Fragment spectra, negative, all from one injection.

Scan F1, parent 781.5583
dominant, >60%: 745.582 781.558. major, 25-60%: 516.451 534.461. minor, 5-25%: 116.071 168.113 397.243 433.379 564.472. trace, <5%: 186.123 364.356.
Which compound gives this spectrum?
Neutral losses: HCl to 745.582. Elutes at 6.1 min. CE 35.

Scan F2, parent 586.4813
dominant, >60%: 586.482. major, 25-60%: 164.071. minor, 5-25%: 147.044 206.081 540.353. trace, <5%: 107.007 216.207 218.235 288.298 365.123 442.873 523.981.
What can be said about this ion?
Ion formula probably C37H64NO4-. Another ion of the same compound would help confirm this. Confidence 0.61. Elutes at 6.1 min. CE 35.
Assigned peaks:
  147.044 = C9H7O2-
  164.071 = C9H10NO2-
  206.081 = C11H12NO3-
  586.482 = C37H64NO4- precursor

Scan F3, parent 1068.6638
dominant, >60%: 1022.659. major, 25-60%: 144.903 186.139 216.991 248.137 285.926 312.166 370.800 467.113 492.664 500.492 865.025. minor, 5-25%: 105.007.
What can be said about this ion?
Ion formula probably C53H98NO20-. A better scan would help confirm this. Confidence 0.73. Elutes at 6.1 min. CE 35.
Assigned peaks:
  312.166 = C12H26NO8-
  1022.659 = C52H96NO18- (CH2O2 lost)

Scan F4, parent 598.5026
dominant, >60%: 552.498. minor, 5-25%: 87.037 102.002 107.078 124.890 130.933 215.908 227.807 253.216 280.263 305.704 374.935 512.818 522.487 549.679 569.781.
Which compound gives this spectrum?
Ion formula probably C35H68NO6-. A better scan would help confirm this. Confidence 0.89. Elutes at 6.1 min. CE 35.
Assigned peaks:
  253.216 = C16H29O2-
  280.263 = C18H34NO-
  522.487 = C33H64NO3- (C2H4O3 lost)
  552.498 = C34H66NO4- (CH2O2 lost)

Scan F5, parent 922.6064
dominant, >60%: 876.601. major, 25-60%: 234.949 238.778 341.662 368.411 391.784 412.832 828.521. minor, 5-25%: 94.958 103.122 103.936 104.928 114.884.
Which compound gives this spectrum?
Neutral losses: CH2O2 to 876.601. Elutes at 6.1 min. CE 35.

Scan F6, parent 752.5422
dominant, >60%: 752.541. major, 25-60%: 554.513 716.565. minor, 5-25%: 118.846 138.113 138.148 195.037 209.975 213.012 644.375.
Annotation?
Candidate ion formulas, none certain: C40H79ClNO9- (score 0.08, explains 67%). Neutral losses: HCl to 716.565. Elutes at 6.2 min. CE 35.

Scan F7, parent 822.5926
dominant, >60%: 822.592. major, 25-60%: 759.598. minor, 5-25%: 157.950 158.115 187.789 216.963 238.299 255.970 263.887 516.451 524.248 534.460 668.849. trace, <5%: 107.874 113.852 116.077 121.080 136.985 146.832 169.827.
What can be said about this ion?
Ion formula probably C43H84NO13-. Another ion of the same compound would help confirm this. Elutes at 6.3 min. CE 35.

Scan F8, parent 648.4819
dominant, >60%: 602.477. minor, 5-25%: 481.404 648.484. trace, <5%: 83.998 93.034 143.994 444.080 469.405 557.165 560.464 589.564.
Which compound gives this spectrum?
Candidate ion formulas, none certain: C38H66NO7- (score 0.86, explains 73%). Assuming C38H66NO7-: main product ions: 602.477 C37H64NO5-, 560.464 C35H62NO4-, 481.404 C33H53O2-, 469.405 C32H53O2-. Neutral losses: CH2O2 to 602.477. Elutes at 6.3 min. CE 35.

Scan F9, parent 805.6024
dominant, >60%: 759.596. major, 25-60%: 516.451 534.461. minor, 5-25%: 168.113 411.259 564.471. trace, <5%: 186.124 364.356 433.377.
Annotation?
Ion formula probably C45H81N4O8-. Confidence 0.54. Elutes at 6.3 min. CE 35.
Assigned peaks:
  168.113 = C8H14N3O-
  411.259 = C20H35N4O5-
  516.451 = C32H58N3O2-
  759.596 = C44H79N4O6- (CH2O2 lost)

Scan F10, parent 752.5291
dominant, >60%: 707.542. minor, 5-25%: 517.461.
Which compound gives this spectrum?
Composition C42H74NO10-; not identified further. A better scan would help confirm this. Much of the strong signal is not assigned to this ion. Elutes at 6.3 min. CE 35.

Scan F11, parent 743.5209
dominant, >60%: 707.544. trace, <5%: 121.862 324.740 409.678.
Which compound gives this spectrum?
Ion formula probably C42H76ClO8-. Elutes at 6.3 min. CE 35.
Assigned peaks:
  707.544 = C42H75O8- (HCl lost)

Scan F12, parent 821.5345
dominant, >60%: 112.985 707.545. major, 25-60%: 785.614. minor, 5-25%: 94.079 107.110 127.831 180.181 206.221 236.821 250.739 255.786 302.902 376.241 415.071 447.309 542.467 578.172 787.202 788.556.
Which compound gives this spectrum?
Composition C44H76F3O10-; not identified further. Another ion of the same compound would help confirm this. Elutes at 6.3 min. CE 35.

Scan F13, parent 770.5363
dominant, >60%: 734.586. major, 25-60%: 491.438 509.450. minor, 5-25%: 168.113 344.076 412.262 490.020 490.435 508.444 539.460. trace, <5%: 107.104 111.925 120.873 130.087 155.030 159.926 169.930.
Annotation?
Ion formula probably C42H76NO11-. Another ion of the same compound would help confirm this. Elutes at 6.4 min. CE 35.

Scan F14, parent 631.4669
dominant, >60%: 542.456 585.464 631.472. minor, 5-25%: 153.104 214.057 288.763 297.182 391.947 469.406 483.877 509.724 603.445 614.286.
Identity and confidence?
Candidate ion formulas, none certain: C37H63N2O6- (score 0.59, explains 67%). Assuming C37H63N2O6-: assigned ions: 585.464 C36H61N2O4-, 542.456 C35H60NO3-, 469.406 C32H53O2-, 153.104 C8H13N2O-. Neutral losses: CH2O2 to 585.464. Elutes at 6.4 min. CE 35.

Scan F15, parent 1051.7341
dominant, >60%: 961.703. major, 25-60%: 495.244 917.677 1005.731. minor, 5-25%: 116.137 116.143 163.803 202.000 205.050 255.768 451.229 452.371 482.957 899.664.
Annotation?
Neutral losses: CH2O2 to 1005.731. Elutes at 6.4 min. CE 35.

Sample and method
Organism or sample type: Homo sapiens
Acquired on: Obitrap ID-X Tribrid
Method: HILIC, negative ESI, metabolomics
Time: 834 days post-mortem
Material: tibial bone
Clinical group: deceased body donor
Decomposition stage: Skeletonised
Study: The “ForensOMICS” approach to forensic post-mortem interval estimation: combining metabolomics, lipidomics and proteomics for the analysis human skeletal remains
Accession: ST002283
